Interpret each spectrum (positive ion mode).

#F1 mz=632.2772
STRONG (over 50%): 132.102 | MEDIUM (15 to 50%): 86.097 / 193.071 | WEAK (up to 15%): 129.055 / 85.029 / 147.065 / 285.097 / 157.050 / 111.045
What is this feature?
Low-mass fragments fit 132.102 C6H14NO2+, 86.097 C5H12N+, 85.029 C4H5O2+. Possible markers: 86.097 (leucine or isoleucine immonium). Retention 2.3 min.

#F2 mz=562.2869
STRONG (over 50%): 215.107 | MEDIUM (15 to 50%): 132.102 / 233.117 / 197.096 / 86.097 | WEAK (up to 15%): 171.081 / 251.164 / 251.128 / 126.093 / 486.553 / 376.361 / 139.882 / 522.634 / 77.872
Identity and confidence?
Tentative formulas, best first: C26H44NO12+, score 0.63. Under C26H44NO12+: assigned ions: 251.164 C15H23O3+, 251.128 C14H19O4+, 233.117 C14H17O3+, 215.107 C14H15O2+, 197.096 C14H13O+, 171.081 C12H11O+. Retention 2.3 min.

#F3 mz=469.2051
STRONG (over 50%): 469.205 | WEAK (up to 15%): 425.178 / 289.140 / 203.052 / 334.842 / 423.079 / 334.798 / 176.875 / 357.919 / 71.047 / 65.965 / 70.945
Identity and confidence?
Mass differences fit C6H12O6 to 289.140. Tentative formulas, best first: C21H34NaO10+, score 0.20. Retention 2.4 min.

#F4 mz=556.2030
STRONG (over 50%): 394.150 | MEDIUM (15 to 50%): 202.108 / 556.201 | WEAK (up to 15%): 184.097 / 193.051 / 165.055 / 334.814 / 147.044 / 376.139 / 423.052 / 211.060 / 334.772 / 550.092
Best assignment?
Ion C25H34NO13+, likely [M+H]+ of C25H33NO13; structure open. Estimated probability 0.76. Retention 2.6 min.
Fragment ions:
  m/z 556.201 precursor
  m/z 394.150 C19H24NO8+
  m/z 376.139 C19H22NO7+
  m/z 202.108 C9H16NO4+
  m/z 193.051 C10H9O4+
  m/z 184.097 C9H14NO3+
  m/z 165.055 C9H9O3+
  m/z 147.044 C9H7O2+

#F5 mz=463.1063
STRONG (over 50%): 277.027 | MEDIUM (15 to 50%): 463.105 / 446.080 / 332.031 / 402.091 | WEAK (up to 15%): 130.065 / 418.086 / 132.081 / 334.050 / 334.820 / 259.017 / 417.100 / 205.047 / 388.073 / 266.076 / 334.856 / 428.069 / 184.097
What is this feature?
Mass differences fit NH3 to 446.080, CH3NO to 418.086. Low-mass fragments fit 132.081 C9H10N+, 130.065 C9H8N+. Tentative formulas, best first: C20H25ClN2NaO5S+, score 0.12. Retention 3.3 min.

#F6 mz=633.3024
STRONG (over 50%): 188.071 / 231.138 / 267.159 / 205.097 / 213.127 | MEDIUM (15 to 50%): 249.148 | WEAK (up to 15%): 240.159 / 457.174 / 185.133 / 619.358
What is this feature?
Tentative formulas, best first: C32H45N2O11+, score 0.17. Retention 3.3 min.

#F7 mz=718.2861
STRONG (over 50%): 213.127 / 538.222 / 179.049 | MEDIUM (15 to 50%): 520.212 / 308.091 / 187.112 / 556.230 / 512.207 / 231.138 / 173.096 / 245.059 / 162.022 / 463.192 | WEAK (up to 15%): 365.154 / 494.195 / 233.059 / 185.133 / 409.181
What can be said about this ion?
Mass differences fit C6H12O6 to 538.222. Tentative formulas, best first: C34H49NNaO12S+, score 0.08. Retention 3.5 min.

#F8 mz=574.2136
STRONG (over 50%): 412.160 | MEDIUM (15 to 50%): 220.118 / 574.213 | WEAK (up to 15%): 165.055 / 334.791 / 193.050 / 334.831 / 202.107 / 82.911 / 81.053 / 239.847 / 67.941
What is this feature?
Ion formula probably C25H36NO14+. This ion alone may not settle the call. Estimated probability 0.75. Retention 3.6 min.
Fragment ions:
  m/z 574.213 precursor
  m/z 412.160 C19H26NO9+
  m/z 220.118 C9H18NO5+
  m/z 202.107 C9H16NO4+
  m/z 193.050 C10H9O4+
  m/z 165.055 C9H9O3+

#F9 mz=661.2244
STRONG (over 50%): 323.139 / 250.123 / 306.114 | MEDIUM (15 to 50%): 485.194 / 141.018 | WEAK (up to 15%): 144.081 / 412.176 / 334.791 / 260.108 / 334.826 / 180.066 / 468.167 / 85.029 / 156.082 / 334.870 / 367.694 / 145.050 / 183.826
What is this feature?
Mass differences fit C6H8O6 to 485.194. Low-mass fragments fit 156.082 C11H10N+, 144.081 C10H10N+, 85.029 C4H5O2+. Tentative formulas, best first: C31H37N2O14+, score 0.15. Retention 4.1 min.

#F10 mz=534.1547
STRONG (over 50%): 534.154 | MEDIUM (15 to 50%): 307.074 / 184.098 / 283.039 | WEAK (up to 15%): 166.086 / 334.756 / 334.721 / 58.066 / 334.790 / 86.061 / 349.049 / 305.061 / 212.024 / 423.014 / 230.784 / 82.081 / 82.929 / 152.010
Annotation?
Low-mass fragments fit 86.061 C4H8NO+, 58.066 C3H8N+. Retention 4.1 min.

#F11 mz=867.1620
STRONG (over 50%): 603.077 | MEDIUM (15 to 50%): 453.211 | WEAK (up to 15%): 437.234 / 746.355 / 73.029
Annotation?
Ion formula probably C38H36NaO22+. This ion alone may not settle the call. Estimated probability 0.65. Retention 4.2 min.

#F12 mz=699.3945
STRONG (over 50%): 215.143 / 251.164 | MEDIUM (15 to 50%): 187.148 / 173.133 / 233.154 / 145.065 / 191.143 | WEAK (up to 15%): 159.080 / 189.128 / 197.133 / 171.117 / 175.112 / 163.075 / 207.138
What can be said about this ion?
Ion formula probably C36H59O13+. Estimated probability 0.60. Retention 4.2 min.
Fragment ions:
  m/z 251.164 C15H23O3+
  m/z 233.154 C15H21O2+
  m/z 215.143 C15H19O+
  m/z 197.133 C15H17+
  m/z 191.143 C13H19O+
  m/z 189.128 C13H17O+
  m/z 187.148 C14H19+
  m/z 175.112 C12H15O+
  m/z 173.133 C13H17+
  m/z 171.117 C13H15+
  m/z 159.080 C11H11O+
  m/z 145.065 C10H9O+

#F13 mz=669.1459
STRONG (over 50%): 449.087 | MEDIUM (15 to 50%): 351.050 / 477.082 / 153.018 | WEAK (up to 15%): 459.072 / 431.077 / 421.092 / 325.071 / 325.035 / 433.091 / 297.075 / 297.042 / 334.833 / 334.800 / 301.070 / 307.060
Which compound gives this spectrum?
Ion C32H29O16+, likely [M+H]+ of C32H28O16; structure open. Estimated probability 0.90. Retention 4.3 min.
Fragment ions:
  m/z 477.082 C25H17O10+
  m/z 459.072 C25H15O9+
  m/z 449.087 C24H17O9+
  m/z 433.091 C24H17O8+
  m/z 431.077 C24H15O8+
  m/z 421.092 C23H17O8+
  m/z 351.050 C19H11O7+
  m/z 325.071 C18H13O6+
  m/z 325.035 C17H9O7+
  m/z 297.075 C17H13O5+
  m/z 153.018 C7H5O4+

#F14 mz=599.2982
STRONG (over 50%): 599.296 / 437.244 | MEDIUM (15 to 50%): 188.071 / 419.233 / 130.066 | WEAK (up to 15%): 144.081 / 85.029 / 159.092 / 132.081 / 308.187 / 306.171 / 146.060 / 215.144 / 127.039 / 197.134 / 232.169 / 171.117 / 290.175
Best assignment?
Mass differences fit C6H10O5 to 437.244. Low-mass fragments fit 171.117 C13H15+, 159.092 C10H11N2+, 144.081 C10H10N+, 132.081 C9H10N+, 130.066 C9H8N+, 85.029 C4H5O2+. Possible markers: 130.066 (indole methylene). Retention 4.3 min.

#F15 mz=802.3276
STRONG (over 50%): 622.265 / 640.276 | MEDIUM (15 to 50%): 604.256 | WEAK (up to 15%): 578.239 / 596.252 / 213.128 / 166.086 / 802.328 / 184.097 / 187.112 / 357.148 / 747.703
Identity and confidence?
Mass differences fit C6H10O5 to 640.276, C6H12O6 to 622.265. Retention 4.4 min.

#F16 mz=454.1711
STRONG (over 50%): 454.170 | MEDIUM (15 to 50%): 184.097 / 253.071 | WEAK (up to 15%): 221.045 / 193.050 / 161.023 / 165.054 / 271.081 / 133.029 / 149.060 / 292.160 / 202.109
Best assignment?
Tentative formulas, best first: C21H28NO10+, score 0.79; C22H32NO5S2+, score 0.09. Under C21H28NO10+: assigned ions: 271.081 C12H15O7+, 253.071 C12H13O6+, 221.045 C11H9O5+, 193.050 C10H9O4+, 184.097 C9H14NO3+, 165.054 C9H9O3+, 161.023 C9H5O3+, 149.060 C9H9O2+, 133.029 C8H5O2+. Retention 4.5 min.

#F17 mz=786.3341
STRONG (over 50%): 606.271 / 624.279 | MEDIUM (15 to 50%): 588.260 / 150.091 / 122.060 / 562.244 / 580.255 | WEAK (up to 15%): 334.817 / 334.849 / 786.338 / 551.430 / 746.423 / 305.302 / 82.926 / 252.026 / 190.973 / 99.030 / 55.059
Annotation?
Mass differences fit C6H10O5 to 624.279, C6H12O6 to 606.271. Low-mass fragments fit 150.091 C9H12NO+. Retention 4.5 min.

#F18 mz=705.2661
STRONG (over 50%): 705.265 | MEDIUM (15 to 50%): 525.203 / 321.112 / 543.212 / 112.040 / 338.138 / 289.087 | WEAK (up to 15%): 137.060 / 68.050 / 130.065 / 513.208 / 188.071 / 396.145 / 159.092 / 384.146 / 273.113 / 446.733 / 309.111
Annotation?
Mass differences fit C6H10O5 to 543.212, C6H12O6 to 525.203. Low-mass fragments fit 159.092 C10H11N2+, 130.065 C9H8N+, 112.040 C5H6NO2+, 68.050 C4H6N+. Possible markers: 130.065 (indole methylene). Retention 4.7 min.

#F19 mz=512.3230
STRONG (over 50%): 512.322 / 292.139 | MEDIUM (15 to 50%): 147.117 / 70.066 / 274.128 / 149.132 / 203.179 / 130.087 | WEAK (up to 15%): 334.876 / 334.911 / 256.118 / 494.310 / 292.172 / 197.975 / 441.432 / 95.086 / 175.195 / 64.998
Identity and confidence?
Ion formula probably C27H46NO8+. Estimated probability 0.51. Retention 5.0 min.
Fragment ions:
  m/z 512.322 precursor
  m/z 494.310 C27H44NO7+ (H2O lost)
  m/z 292.139 C12H22NO7+
  m/z 274.128 C12H20NO6+
  m/z 256.118 C12H18NO5+
  m/z 203.179 C15H23+
  m/z 149.132 C11H17+
  m/z 147.117 C11H15+
  m/z 130.087 C6H12NO2+
  m/z 70.066 C4H8N+

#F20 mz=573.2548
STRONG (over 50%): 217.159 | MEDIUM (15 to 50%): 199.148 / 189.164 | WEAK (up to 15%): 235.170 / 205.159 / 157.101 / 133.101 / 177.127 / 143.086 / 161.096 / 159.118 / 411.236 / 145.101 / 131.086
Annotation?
Ion C27H41O13+, likely [M+H]+ of C27H40O13; structure open. Estimated probability 0.82. Retention 5.0 min.
Fragment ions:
  m/z 235.170 C15H23O2+
  m/z 217.159 C15H21O+
  m/z 205.159 C14H21O+
  m/z 199.148 C15H19+
  m/z 189.164 C14H21+
  m/z 177.127 C12H17O+
  m/z 161.096 C11H13O+
  m/z 157.101 C12H13+
  m/z 143.086 C11H11+
  m/z 133.101 C10H13+

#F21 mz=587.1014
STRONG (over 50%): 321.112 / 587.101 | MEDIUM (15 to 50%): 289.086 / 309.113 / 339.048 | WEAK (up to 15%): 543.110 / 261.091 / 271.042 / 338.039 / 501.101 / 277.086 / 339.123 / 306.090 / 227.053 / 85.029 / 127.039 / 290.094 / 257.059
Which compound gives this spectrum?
Ion C25H24NaO15+, likely [M+Na]+ of C25H24O15; structure open. Class: Flavonoids. A better scan would help confirm this. Estimated probability 0.86. Retention 5.1 min.
Candidates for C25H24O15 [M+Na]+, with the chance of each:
  Isorhamnetin 3-(6''-malonylglucoside), COc1cc(-c2oc3cc(O)cc(O)c3c(=O)c2OC2OC(COC(=O)CC(=O)O)C(O)C(O)C2O)ccc1O: 19%
  COc1cc(O)c2c(=O)c(OC3OC(COC(=O)CC(=O)O)C(O)C(O)C3O)c(-c3ccc(O)c(O)c3)oc2c1 (in silico): 7%
  other: 74%
Fragment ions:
  m/z 587.101 precursor
  m/z 543.110 C24H24NaO13+ (CO2 lost)
  m/z 501.101 C22H22NaO12+ (C3H2O3 lost)
  m/z 339.123 C20H19O5+
  m/z 339.048 C16H12NaO7+
  m/z 321.112 C20H17O4+
  m/z 309.113 C19H17O4+
  m/z 289.086 C19H13O3+
  m/z 277.086 C18H13O3+
  m/z 271.042 C9H12NaO8+
  m/z 261.091 C18H13O2+
  m/z 227.053 C8H12NaO6+
  m/z 127.039 C6H7O3+
  m/z 85.029 C4H5O2+

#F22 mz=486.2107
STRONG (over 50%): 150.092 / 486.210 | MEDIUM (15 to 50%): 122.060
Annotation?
Ion formula probably C26H32NO8+. A better scan would help confirm this. Estimated probability 0.85. Retention 5.2 min.
Fragment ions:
  m/z 486.210 precursor
  m/z 150.092 C9H12NO+
  m/z 122.060 C7H8NO+

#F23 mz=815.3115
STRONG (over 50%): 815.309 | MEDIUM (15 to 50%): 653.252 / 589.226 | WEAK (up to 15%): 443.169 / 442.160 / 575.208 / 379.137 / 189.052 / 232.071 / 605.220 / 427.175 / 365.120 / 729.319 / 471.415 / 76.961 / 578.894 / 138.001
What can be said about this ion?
Ion C39H52NaO17+, likely [M+Na]+ of C39H52O17; structure open. A better scan would help confirm this. Estimated probability 0.76. Retention 5.2 min.
Fragment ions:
  m/z 815.309 precursor
  m/z 605.220 C28H38NaO13+
  m/z 575.208 C27H36NaO12+
  m/z 442.160 C22H27NaO8+•
  m/z 379.137 C17H24NaO8+
  m/z 365.120 C16H22NaO8+
  m/z 232.071 C11H13NaO4+•
  m/z 189.052 C9H10NaO3+

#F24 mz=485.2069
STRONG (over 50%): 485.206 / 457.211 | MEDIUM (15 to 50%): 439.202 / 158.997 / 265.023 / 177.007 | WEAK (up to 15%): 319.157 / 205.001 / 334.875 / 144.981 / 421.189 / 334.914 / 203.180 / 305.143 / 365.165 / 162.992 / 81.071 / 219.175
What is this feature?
Mass differences fit CO to 457.211, CH2O2 to 439.202. Low-mass fragments fit 81.071 C6H9+. Tentative formulas, best first: C21H33N4O7S+, score 0.13. Retention 5.4 min.

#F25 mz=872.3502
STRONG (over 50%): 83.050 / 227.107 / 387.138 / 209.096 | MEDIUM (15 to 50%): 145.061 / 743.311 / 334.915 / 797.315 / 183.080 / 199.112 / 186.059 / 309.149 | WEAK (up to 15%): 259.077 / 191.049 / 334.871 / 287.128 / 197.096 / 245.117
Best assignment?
Mass differences fit C5H7NO3 to 743.311. Low-mass fragments fit 145.061 C5H9N2O3+, 83.050 C5H7O+. Retention 5.7 min.

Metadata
Source: Arnoglossum plantagineum
Instrument: Orbitrap Fusion
Study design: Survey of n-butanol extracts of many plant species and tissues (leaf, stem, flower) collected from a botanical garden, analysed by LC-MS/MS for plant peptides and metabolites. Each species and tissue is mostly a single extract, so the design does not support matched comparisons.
Material: flower
Setting: botanical garden, adult live plants
Study: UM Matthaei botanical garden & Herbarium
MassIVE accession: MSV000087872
